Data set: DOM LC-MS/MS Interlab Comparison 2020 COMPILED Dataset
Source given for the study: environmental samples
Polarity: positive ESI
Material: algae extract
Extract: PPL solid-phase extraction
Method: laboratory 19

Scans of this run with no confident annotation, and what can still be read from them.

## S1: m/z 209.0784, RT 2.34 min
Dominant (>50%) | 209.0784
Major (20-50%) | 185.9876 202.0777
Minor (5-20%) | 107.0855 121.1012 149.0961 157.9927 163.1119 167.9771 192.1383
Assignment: The ion is C9H14NaO4+. This ion alone may not settle the call.

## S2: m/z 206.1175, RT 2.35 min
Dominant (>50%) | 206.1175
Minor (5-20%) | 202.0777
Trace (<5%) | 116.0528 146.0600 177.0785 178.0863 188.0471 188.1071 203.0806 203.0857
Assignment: The ion is C12H16NO2+. This scan alone may not settle the call.

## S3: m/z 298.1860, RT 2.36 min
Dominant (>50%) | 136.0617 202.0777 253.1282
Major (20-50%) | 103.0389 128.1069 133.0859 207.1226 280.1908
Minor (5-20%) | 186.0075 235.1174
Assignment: The ion is C12H28NO7+. This scan alone may not settle the call.
